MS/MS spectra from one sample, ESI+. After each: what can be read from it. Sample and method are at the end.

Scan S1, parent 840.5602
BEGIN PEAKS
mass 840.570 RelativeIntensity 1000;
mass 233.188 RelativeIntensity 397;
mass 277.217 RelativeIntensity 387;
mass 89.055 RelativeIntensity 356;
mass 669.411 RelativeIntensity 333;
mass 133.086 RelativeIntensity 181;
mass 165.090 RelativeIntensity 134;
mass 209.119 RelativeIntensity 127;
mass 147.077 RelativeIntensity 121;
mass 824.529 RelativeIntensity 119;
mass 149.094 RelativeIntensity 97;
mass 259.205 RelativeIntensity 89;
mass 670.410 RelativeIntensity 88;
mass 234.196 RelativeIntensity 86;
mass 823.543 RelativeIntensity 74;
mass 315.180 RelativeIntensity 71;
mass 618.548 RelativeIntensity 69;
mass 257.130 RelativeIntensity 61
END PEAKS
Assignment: Tentative composition C42H82NO15+. A better scan would help confirm this. Confidence 0.87. Observed at 11.8 min.

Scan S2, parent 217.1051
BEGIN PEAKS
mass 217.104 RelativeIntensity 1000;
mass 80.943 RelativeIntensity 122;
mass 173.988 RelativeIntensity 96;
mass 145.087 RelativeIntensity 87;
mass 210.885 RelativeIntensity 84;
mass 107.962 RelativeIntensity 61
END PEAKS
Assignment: Reads as inorganic or metal-containing ion. A better scan would help confirm this. Confidence 0.78. Observed at 13.3 min.

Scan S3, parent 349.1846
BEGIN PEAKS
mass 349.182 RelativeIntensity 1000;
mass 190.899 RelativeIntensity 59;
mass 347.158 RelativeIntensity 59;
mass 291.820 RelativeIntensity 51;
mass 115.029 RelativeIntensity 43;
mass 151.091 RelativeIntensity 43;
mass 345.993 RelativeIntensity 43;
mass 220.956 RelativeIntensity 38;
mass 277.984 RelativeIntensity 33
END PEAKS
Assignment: Tentative composition C18H23F2N4O+. A better scan would help confirm this. Observed at 12.7 min.

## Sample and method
Organism: Citrus sinensis
Instrument: maXis 4G
Material: leaf
Extract: ethanol (100%)
Title: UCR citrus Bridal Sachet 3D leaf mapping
Keywords: citrus, orange, HLB, greening, leaf
